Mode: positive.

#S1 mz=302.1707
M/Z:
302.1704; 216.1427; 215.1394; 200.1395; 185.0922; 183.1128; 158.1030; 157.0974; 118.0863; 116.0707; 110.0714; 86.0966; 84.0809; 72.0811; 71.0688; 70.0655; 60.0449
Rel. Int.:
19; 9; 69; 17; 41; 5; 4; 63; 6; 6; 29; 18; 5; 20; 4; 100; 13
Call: [M+H]+ of C13H23N3O5; probably Ser-Pro-Val, CC(C)C(NC(=O)C1CCCN1C(=O)C(N)CO)C(=O)O or a near isomer. Likely class: Carboxylic acids and derivatives. tR 31 s.
Fragment ions: 60.0449: C2H6NO+; 70.0655: C4H8N+; 72.0811: C4H10N+; 84.0809: C5H10N+; 86.0966: C5H12N+; 110.0714: C5H8N3+; 116.0707: C5H10NO2+; 118.0863: C5H12NO2+; 157.0974: C7H13N2O2+; 183.1128: C9H15N2O2+; 185.0922: C8H13N2O3+; 200.1395: C9H18N3O2+; 215.1394: C10H19N2O3+; 302.1704: precursor
Candidates for C13H23N3O5 [M+H]+, with the chance of each: Ser-Pro-Val, CC(C)C(NC(=O)C1CCCN1C(=O)C(N)CO)C(=O)O, p=0.70; other, p=0.30

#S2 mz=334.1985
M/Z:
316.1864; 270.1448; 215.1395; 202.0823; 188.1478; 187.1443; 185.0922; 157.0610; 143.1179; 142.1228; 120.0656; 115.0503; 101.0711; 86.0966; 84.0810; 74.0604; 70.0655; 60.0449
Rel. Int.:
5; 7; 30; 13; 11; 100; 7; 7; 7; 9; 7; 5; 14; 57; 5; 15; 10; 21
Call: [M+H]+ of C14H27N3O6; a weak lead is Leu-Thr-Thr, CC(C)CC(N)C(=O)NC(C(=O)NC(C(=O)O)C(C)O)C(C)O or something close to it. tR 36 s.
Fragment ions: 60.0449: C2H6NO+; 70.0655: C4H8N+; 74.0604: C3H8NO+; 84.0810: C5H10N+; 86.0966: C5H12N+; 101.0711: C4H9N2O+; 115.0503: C4H7N2O2+; 142.1228: C8H16NO+; 143.1179: C7H15N2O+; 157.0610: C6H9N2O3+; 185.0922: C8H13N2O3+; 187.1443: C9H19N2O2+; 202.0823: C7H12N3O4+; 215.1395: C10H19N2O3+; 270.1448: C12H20N3O4+; 316.1864: C14H26N3O5+
Candidates for C14H27N3O6 [M+H]+, with the chance of each: Leu-Thr-Thr, CC(C)CC(N)C(=O)NC(C(=O)NC(C(=O)O)C(C)O)C(C)O, p=0.28; Ile-Thr-Thr, CCC(C)C(N)C(=O)NC(C(=O)NC(C(=O)O)C(C)O)C(C)O, p=0.08; other, p=0.64

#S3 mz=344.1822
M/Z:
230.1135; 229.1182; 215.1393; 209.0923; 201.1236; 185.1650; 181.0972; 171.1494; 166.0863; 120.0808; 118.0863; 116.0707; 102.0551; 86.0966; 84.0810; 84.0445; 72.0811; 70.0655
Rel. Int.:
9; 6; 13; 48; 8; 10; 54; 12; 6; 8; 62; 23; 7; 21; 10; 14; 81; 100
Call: [M+H]+ of C15H25N3O6; probably Glu-Val-Pro, CC(C)C(NC(=O)C(N)CCC(=O)O)C(=O)N1CCCC1C(=O)O or a near isomer. tR 34 s.
Fragment ions: 70.0655: C4H8N+; 72.0811: C4H10N+; 84.0445: C4H6NO+; 84.0810: C5H10N+; 86.0966: C5H12N+; 102.0551: C4H8NO2+; 116.0707: C5H10NO2+; 118.0863: C5H12NO2+; 166.0863: C9H12NO2+; 171.1494: C9H19N2O+; 181.0972: C9H13N2O2+; 185.1650: C10H21N2O+; 201.1236: C9H17N2O3+; 209.0923: C10H13N2O3+; 215.1393: C10H19N2O3+; 229.1182: C10H17N2O4+; 230.1135: C9H16N3O4+
Candidates for C15H25N3O6 [M+H]+, with the chance of each: Glu-Val-Pro, CC(C)C(NC(=O)C(N)CCC(=O)O)C(=O)N1CCCC1C(=O)O, p=0.72; Glu-Pro-Val, CC(C)C(NC(=O)C1CCCN1C(=O)C(N)CCC(=O)O)C(=O)O, p=0.04; other, p=0.24

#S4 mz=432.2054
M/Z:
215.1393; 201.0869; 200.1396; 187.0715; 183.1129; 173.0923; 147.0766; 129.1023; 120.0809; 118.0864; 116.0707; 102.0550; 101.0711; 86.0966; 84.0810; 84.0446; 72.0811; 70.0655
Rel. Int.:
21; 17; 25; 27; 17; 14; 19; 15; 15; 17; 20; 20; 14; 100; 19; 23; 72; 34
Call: Ion formula probably C17H30N5O8+. tR 33 s.
Fragment ions: 70.0655: C4H8N+; 72.0811: C4H10N+; 84.0446: C4H6NO+; 84.0810: C5H10N+; 86.0966: C5H12N+; 101.0711: C4H9N2O+; 102.0550: C4H8NO2+; 116.0707: C5H10NO2+; 118.0864: C5H12NO2+; 129.1023: C6H13N2O+; 147.0766: C5H11N2O3+; 173.0923: C7H13N2O3+; 183.1129: C9H15N2O2+; 187.0715: C7H11N2O4+; 200.1396: C9H18N3O2+; 201.0869: C8H13N2O4+; 215.1393: C10H19N2O3+

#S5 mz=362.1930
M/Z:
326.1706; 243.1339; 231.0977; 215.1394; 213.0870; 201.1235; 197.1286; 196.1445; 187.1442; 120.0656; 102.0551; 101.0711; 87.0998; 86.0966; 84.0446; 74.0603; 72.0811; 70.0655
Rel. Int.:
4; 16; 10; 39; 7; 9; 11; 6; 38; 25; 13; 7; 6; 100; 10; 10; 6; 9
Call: [M+H]+ of C15H27N3O7; a weak lead is Leu-Thr-Glu, CC(C)CC(N)C(=O)NC(C(=O)NC(CCC(=O)O)C(=O)O)C(C)O or something close to it. tR 34 s.
Fragment ions: 70.0655: C4H8N+; 72.0811: C4H10N+; 74.0603: C3H8NO+; 84.0446: C4H6NO+; 86.0966: C5H12N+; 101.0711: C4H9N2O+; 102.0551: C4H8NO2+; 187.1442: C9H19N2O2+; 196.1445: C10H18N3O+; 197.1286: C10H17N2O2+; 201.1235: C9H17N2O3+; 213.0870: C9H13N2O4+; 215.1394: C10H19N2O3+; 231.0977: C9H15N2O5+; 243.1339: C11H19N2O4+; 326.1706: C15H24N3O5+
Candidates for C15H27N3O7 [M+H]+, with the chance of each: Leu-Glu-Thr, CC(C)CC(N)C(=O)NC(CCC(=O)O)C(=O)NC(C(=O)O)C(C)O, p=0.09; Ile-Glu-Thr, CCC(C)C(N)C(=O)NC(CCC(=O)O)C(=O)NC(C(=O)O)C(C)O, p=0.05; Leu-Thr-Glu, CC(C)CC(N)C(=O)NC(C(=O)NC(CCC(=O)O)C(=O)O)C(C)O, p=0.04; other, p=0.82

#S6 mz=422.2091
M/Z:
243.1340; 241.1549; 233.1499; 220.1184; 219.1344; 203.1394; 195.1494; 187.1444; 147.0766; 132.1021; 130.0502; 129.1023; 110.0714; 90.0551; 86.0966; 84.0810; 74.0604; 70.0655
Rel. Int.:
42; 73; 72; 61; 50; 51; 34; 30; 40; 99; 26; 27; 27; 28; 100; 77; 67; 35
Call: Small ions: 130.0502 C5H8NO3+, 90.0551 C3H8NO2+, 86.0966 C5H12N+, 84.0810 C5H10N+, 74.0604 C3H8NO+, 70.0655 C4H8N+. Often a marker: 86.0966 (leucine or isoleucine immonium), 84.0810 (lysine or pipecolate immonium), 70.0655 (proline immonium); isomers are possible. tR 37 s.

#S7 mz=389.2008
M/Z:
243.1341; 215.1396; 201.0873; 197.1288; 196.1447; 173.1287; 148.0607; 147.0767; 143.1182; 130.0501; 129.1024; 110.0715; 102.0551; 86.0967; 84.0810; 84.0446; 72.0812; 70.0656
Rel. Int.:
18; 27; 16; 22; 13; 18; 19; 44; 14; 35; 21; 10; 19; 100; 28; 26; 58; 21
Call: Ion C16H29N4O7+, likely [M+H]+ of C16H28N4O7; structure open. This scan alone may not settle the call. tR 30 s.
Fragment ions: 70.0656: C4H8N+; 72.0812: C4H10N+; 84.0446: C4H6NO+; 84.0810: C5H10N+; 86.0967: C5H12N+; 102.0551: C4H8NO2+; 110.0715: C5H8N3+; 129.1024: C6H13N2O+; 130.0501: C5H8NO3+; 143.1182: C7H15N2O+; 147.0767: C5H11N2O3+; 148.0607: C5H10NO4+; 173.1287: C8H17N2O2+; 196.1447: C10H18N3O+; 197.1288: C10H17N2O2+; 201.0873: C8H13N2O4+; 215.1396: C10H19N2O3+; 243.1341: C11H19N2O4+
Candidates for C16H28N4O7 [M+H]+, with the chance of each: Gln-Leu-Glu, CC(C)CC(NC(=O)C(N)CCC(N)=O)C(=O)NC(CCC(=O)O)C(=O)O, p=0.29; Gln-Ile-Glu, CCC(C)C(NC(=O)C(N)CCC(N)=O)C(=O)NC(CCC(=O)O)C(=O)O, p=0.03; other, p=0.68

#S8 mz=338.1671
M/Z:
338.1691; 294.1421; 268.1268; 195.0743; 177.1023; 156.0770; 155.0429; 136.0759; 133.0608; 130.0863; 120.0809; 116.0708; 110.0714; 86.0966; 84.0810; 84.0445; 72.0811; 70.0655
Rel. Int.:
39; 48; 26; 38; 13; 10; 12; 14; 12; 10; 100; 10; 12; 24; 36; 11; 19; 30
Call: Ion formula probably C14H25N3NaO5+. Another ion of the same compound would help confirm this. tR 36 s.
Fragment ions: 70.0655: C4H8N+; 72.0811: C4H10N+; 84.0445: C4H6NO+; 84.0810: C5H10N+; 86.0966: C5H12N+; 110.0714: C5H8N3+; 116.0708: C5H10NO2+; 130.0863: C6H12NO2+; 133.0608: C4H9N2O3+; 136.0759: C8H10NO+; 155.0429: C4H8N2NaO3+; 156.0770: C6H10N3O2+; 177.1023: C10H13N2O+; 195.0743: C7H12N2NaO3+; 268.1268: C10H19N3NaO4+; 294.1421: C12H21N3NaO4+; 338.1691: precursor

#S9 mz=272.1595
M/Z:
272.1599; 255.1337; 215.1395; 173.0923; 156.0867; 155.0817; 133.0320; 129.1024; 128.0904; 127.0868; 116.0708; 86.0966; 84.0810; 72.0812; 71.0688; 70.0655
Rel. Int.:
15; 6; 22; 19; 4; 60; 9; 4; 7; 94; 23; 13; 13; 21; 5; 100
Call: [M+H]+ of C12H21N3O4; a weak lead is Gly-Pro-Val, CC(C)C(NC(=O)C1CCCN1C(=O)CN)C(=O)O or something close to it. Likely class: Polypeptides. tR 33 s.
Fragment ions: 70.0655: C4H8N+; 72.0812: C4H10N+; 84.0810: C5H10N+; 86.0966: C5H12N+; 116.0708: C5H10NO2+; 127.0868: C6H11N2O+; 129.1024: C6H13N2O+; 155.0817: C7H11N2O2+; 173.0923: C7H13N2O3+; 215.1395: C10H19N2O3+; 255.1337: C12H19N2O4+; 272.1599: precursor
Candidates for C12H21N3O4 [M+H]+, with the chance of each: Gly-Pro-Val, CC(C)C(NC(=O)C1CCCN1C(=O)CN)C(=O)O, p=0.66; other, p=0.34

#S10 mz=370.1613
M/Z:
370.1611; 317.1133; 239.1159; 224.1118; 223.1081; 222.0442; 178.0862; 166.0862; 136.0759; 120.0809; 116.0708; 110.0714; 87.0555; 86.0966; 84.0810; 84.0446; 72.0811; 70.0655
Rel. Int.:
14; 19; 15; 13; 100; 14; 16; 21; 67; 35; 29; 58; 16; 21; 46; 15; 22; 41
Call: [M+H]+ of C16H23N3O7; a weak lead is Ser-Thr-Tyr, CC(O)C(NC(=O)C(N)CO)C(=O)NC(Cc1ccc(O)cc1)C(=O)O or something close to it. tR 32 s.
Fragment ions: 70.0655: C4H8N+; 72.0811: C4H10N+; 84.0446: C4H6NO+; 84.0810: C5H10N+; 86.0966: C5H12N+; 87.0555: C3H7N2O+; 110.0714: C5H8N3+; 116.0708: C5H10NO2+; 136.0759: C8H10NO+; 166.0862: C9H12NO2+; 178.0862: C10H12NO2+; 223.1081: C11H15N2O3+; 239.1159: C12H17NO4+•; 317.1133: C16H17N2O5+; 370.1611: precursor

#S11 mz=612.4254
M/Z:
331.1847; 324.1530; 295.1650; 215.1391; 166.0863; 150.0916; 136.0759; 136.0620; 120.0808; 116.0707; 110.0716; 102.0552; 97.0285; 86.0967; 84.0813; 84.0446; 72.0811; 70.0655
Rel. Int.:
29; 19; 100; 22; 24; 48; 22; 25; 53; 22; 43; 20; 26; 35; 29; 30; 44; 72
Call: Small ions: 116.0707 C5H10NO2+, 102.0552 C4H8NO2+, 86.0967 C5H12N+, 84.0813 C5H10N+, 84.0446 C4H6NO+, 72.0811 C4H10N+, 70.0655 C4H8N+. Often a marker: 86.0967 (leucine or isoleucine immonium), 84.0813 (lysine or pipecolate immonium), 84.0446 (glutamate or glutamine fragment); isomers are possible. tR 33 s.

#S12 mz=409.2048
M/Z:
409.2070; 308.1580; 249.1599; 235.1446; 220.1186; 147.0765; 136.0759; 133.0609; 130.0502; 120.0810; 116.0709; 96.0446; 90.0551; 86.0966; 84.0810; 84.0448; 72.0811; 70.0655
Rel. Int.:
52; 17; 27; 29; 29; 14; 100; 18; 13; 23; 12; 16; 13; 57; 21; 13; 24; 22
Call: Ion formula probably C17H30N4NaO6+. Another ion of the same compound would help confirm this. tR 37 s.
Fragment ions: 70.0655: C4H8N+; 72.0811: C4H10N+; 84.0448: C4H6NO+; 84.0810: C5H10N+; 86.0966: C5H12N+; 90.0551: C3H8NO2+; 96.0446: C5H6NO+; 116.0709: C5H10NO2+; 130.0502: C5H8NO3+; 133.0609: C4H9N2O3+; 136.0759: C8H10NO+; 147.0765: C5H11N2O3+; 220.1186: C9H18NO5+; 249.1599: C14H21N2O2+; 308.1580: C13H23N3NaO4+; 409.2070: precursor

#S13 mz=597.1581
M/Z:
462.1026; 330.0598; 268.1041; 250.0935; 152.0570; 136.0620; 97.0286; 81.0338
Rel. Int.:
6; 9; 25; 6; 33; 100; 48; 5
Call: [M+H]+ of C20H25N10O10P; a weak lead is Nc1ncnc2c1ncn2C1OC(COP(=O)(O)OC2C(CO)OC(n3cnc4c(N)ncnc43)C2O)C(O)C1O or something close to it. Likely class: Purine nucleotides. tR 30 s.
Fragment ions: 81.0338: C5H5O+; 97.0286: C5H5O2+; 136.0620: C5H6N5+; 152.0570: C5H6N5O+
Candidates for C20H25N10O10P [M+H]+, with the chance of each: Nc1ncnc2c1ncn2C1OC(COP(=O)(O)OC2C(CO)OC(n3cnc4c(N)ncnc43)C2O)C(O)C1O, p=0.32; Nc1ncnc2c1ncn2C1OC(COP(=O)(O)OC2C(O)C(CO)OC2n2cnc3c(N)ncnc32)C(O)C1O, p=0.10; Nc1ncnc2c1ncn2C1OC(COP(=O)(O)OCC2OC(n3cnc4c(N)ncnc43)C(O)C2O)C(O)C1O, p=0.04; COC1OC(n2cnc3c(N)ncnc32)C(O)C1OP(=O)(O)OCC1OC(n2cnc3c(N)ncnc32)C(O)C1O, p=0.04; other, p=0.50

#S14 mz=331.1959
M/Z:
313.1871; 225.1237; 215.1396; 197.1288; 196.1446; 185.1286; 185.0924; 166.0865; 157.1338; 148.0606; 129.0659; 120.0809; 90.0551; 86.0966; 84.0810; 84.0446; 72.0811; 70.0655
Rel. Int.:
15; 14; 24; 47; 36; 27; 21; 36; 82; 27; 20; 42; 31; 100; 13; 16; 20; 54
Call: Ion C14H27N4O5+, likely [M+H]+ of C14H26N4O5; structure open. This scan alone may not settle the call. tR 33 s.
Fragment ions: 70.0655: C4H8N+; 72.0811: C4H10N+; 84.0446: C4H6NO+; 84.0810: C5H10N+; 86.0966: C5H12N+; 90.0551: C3H8NO2+; 129.0659: C5H9N2O2+; 148.0606: C5H10NO4+; 157.1338: C8H17N2O+; 166.0865: C9H12NO2+; 185.0924: C8H13N2O3+; 185.1286: C9H17N2O2+; 196.1446: C10H18N3O+; 197.1288: C10H17N2O2+; 215.1396: C10H19N2O3+; 225.1237: C11H17N2O3+; 313.1871: C14H25N4O4+
Candidates for C14H26N4O5 [M+H]+, with the chance of each: Ala-Leu-Gln, CC(C)CC(NC(=O)C(C)N)C(=O)NC(CCC(N)=O)C(=O)O, p=0.08; Ile-Ala-Gln, CCC(C)C(N)C(=O)NC(C)C(=O)NC(CCC(N)=O)C(=O)O, p=0.04; Leu-Ala-Gln, CC(C)CC(N)C(=O)NC(C)C(=O)NC(CCC(N)=O)C(=O)O, p=0.04; Ala-Ile-Gln, CCC(C)C(NC(=O)C(C)N)C(=O)NC(CCC(N)=O)C(=O)O, p=0.04; other, p=0.80

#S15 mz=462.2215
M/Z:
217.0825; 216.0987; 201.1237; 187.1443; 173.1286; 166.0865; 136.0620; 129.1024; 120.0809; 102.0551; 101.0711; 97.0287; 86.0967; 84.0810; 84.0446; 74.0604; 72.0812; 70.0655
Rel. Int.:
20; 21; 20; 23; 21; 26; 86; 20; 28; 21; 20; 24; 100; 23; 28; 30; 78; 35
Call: Ion formula probably C18H32N5O9+. tR 31 s.
Fragment ions: 70.0655: C4H8N+; 72.0812: C4H10N+; 74.0604: C3H8NO+; 84.0446: C4H6NO+; 84.0810: C5H10N+; 86.0967: C5H12N+; 97.0287: C5H5O2+; 101.0711: C4H9N2O+; 102.0551: C4H8NO2+; 129.1024: C6H13N2O+; 136.0620: C5H6N5+; 166.0865: C9H12NO2+; 173.1286: C8H17N2O2+; 187.1443: C9H19N2O2+; 201.1237: C9H17N2O3+; 216.0987: C8H14N3O4+; 217.0825: C8H13N2O5+

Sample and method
Organism or sample type: Mus musculus
Instrument: Q Exactive
Preparation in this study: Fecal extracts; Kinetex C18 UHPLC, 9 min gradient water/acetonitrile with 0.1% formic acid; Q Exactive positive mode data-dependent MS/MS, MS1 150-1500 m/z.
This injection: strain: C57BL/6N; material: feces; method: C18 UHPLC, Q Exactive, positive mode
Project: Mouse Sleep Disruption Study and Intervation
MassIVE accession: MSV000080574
